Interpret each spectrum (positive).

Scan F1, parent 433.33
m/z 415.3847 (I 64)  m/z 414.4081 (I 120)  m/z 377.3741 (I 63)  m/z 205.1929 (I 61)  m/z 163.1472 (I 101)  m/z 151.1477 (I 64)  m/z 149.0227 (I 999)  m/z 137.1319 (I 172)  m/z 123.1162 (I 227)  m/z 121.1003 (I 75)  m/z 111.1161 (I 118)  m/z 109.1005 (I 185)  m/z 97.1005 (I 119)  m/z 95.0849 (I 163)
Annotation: Fragments with one fitting formula: 163.1472 C12H19+, 151.1477 C11H19+, 137.1319 C10H17+, 123.1162 C9H15+, 121.1003 C9H13+, 111.1161 C8H15+, 109.1005 C8H13+, 97.1005 C7H13+, 95.0849 C7H11+. Eluted at 3161 s.

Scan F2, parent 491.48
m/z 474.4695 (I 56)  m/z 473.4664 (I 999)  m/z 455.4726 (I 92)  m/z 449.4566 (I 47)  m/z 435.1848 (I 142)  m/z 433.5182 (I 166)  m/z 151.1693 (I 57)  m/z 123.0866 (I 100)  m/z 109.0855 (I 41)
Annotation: No annotation. Eluted at 3174 s.

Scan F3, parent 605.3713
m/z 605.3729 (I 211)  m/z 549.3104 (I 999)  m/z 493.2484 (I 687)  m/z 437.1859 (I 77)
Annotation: Not annotated. Eluted at 3195 s.

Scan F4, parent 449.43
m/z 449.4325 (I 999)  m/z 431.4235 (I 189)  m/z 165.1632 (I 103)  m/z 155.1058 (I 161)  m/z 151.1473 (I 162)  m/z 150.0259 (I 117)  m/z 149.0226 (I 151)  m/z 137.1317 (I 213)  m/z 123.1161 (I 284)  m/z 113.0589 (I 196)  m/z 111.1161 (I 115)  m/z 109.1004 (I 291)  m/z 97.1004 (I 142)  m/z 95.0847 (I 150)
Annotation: Fragments with one fitting formula: 165.1632 C12H21+, 151.1473 C11H19+, 137.1317 C10H17+, 123.1161 C9H15+, 111.1161 C8H15+, 109.1004 C8H13+, 97.1004 C7H13+, 95.0847 C7H11+. Eluted at 3200 s.

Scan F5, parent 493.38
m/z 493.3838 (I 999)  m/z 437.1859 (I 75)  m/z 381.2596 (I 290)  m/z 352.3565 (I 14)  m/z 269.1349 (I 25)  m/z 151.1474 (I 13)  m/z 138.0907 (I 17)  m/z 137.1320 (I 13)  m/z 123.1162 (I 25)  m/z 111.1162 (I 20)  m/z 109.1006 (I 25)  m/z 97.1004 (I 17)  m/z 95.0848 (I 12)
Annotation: Fragments with one fitting formula: 123.1162 C9H15+, 111.1162 C8H15+, 109.1006 C8H13+, 97.1004 C7H13+. Eluted at 3221 s.

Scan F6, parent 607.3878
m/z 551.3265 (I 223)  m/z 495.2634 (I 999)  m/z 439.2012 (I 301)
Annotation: No confident match or formula. Eluted at 3327 s.

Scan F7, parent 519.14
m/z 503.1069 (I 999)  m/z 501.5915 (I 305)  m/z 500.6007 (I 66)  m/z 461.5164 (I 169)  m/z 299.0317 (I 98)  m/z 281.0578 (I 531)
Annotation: Reads as siloxane background ion. This scan alone may not settle the call. Eluted at 3377 s.

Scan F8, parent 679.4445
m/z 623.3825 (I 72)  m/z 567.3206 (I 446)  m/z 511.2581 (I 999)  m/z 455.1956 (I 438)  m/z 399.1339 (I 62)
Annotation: Unknown. Eluted at 3402 s.

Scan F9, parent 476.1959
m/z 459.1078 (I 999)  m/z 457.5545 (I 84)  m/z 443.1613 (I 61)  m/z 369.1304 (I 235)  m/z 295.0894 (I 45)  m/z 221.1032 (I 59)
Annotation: Reads as siloxane background ion. This scan alone may not settle the call. Eluted at 3403 s.

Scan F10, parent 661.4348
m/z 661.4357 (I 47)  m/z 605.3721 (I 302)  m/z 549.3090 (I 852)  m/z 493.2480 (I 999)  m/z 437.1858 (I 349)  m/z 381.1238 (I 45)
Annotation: Unassigned. Eluted at 3526 s.

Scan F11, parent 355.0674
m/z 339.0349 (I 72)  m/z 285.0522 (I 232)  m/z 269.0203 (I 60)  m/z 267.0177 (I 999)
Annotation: Reads as siloxane background ion. This scan alone may not settle the call. Eluted at 3550 s.

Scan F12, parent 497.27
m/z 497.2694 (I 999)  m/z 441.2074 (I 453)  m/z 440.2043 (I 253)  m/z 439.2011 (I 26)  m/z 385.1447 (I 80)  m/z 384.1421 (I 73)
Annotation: Unassigned. Eluted at 3584 s.

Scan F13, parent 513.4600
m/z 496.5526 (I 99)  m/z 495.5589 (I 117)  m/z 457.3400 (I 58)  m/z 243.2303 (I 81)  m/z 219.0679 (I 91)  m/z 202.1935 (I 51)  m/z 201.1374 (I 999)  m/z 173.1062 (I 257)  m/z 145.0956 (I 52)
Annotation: Fragments with one fitting formula: 173.1062 C11H13N2+, 145.0956 C6H13N2O2+. Eluted at 3637 s.

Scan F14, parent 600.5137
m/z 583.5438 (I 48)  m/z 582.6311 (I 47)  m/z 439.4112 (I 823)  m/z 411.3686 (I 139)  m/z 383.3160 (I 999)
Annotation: Unassigned. Eluted at 3644 s.

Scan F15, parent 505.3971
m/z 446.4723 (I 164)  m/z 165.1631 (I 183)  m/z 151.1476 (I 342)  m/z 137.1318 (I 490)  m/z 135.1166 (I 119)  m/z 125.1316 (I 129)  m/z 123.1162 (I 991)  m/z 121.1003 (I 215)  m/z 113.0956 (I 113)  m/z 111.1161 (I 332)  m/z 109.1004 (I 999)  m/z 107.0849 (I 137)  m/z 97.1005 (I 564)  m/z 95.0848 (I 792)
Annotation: Fragments with one fitting formula: 165.1631 C12H21+, 151.1476 C11H19+, 137.1318 C10H17+, 135.1166 C10H15+, 125.1316 C9H17+, 123.1162 C9H15+, 121.1003 C9H13+, 111.1161 C8H15+, 109.1004 C8H13+, 107.0849 C8H11+, 97.1005 C7H13+, 95.0848 C7H11+. Eluted at 3645 s.

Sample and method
Source: Homo sapiens
Acquired on: LTQ Orbitrap Velos
Material: primary human microvascular endothelial cells
Method: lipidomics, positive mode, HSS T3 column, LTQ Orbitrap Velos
Treatment: icMERS-CoV infection
Time: 48 h
Extract: MPLEx chloroform phase (lipids)
Dataset: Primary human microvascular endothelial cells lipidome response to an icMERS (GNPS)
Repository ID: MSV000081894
